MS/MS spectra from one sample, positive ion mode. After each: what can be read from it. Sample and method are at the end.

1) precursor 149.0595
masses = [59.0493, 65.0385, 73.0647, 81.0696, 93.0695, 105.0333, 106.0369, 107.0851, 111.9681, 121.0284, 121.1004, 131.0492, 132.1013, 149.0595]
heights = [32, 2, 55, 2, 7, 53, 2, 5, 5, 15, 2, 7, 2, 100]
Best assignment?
Ion formula C9H9O2+; adduct and structure open. Eluted at 645 s.

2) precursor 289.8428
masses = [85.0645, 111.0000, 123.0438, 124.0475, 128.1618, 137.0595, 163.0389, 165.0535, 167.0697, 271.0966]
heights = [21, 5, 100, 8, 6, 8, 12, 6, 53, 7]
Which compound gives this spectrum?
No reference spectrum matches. No confident formula. Fragments with one fitting formula: 85.0645 C5H9O+. Eluted at 648 s.

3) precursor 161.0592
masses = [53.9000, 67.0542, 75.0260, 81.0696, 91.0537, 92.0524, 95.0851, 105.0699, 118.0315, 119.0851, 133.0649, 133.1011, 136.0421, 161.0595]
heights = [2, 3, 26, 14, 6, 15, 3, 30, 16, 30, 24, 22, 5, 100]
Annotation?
Ion formula C10H9O2+; adduct and structure open. A better scan would help confirm this. Eluted at 648 s.

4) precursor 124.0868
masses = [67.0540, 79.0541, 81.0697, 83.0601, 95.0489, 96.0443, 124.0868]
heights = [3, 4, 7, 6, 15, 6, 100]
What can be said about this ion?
Ion formula C6H10N3+; adduct and structure open. Eluted at 642 s.

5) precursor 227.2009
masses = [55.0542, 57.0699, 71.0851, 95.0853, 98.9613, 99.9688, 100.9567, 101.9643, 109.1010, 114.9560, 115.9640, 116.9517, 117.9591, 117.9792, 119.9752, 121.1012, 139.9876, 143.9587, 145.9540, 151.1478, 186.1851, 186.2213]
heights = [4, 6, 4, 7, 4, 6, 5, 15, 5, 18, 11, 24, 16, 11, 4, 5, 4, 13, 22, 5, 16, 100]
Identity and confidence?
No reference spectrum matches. No confident formula. Fragments with one fitting formula: 109.1010 C8H13+, 95.0853 C7H11+, 57.0699 C4H9+. Eluted at 642 s.

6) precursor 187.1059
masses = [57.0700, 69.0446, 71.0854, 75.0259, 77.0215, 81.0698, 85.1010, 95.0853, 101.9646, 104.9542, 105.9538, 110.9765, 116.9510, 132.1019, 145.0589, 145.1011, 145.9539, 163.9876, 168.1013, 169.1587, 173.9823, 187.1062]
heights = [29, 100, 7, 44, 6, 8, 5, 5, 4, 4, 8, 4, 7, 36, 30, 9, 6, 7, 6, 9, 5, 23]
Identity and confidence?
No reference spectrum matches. No confident formula. Losses from the precursor: C3H6 to 145.0589. Fragments with one fitting formula: 132.1019 C6H14NO2+, 81.0698 C6H9+, 71.0854 C5H11+, 69.0446 C3H5N2+, 57.0700 C4H9+. Eluted at 651 s.

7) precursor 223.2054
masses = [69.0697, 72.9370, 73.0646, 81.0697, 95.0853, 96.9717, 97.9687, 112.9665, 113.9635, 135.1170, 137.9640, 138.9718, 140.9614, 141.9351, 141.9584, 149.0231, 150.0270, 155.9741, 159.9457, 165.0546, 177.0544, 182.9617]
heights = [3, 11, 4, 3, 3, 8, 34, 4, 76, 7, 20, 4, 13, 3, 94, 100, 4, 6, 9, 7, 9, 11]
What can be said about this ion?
Likely formula C15H26O ([M+H]+, ion C15H27O+). Some main peaks are unassigned, so the spectrum may be mixed. Eluted at 643 s.

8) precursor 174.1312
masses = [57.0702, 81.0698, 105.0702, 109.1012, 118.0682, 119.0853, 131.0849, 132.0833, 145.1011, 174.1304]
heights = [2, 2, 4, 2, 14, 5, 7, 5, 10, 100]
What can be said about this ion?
Tentative composition C9H20NS+. Eluted at 643 s.

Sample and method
The study covers: Aspergillaceae sp., Meruliaceae sp.
Instrument: Q Exactive Plus
Study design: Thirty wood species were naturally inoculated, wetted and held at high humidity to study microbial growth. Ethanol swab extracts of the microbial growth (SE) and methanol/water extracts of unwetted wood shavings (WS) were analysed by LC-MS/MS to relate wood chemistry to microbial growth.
Extract: 50/50 methanol/water
Material: unwetted wood shavings
Data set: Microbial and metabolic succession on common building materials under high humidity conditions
Tags: metabolomics, built environment, wood
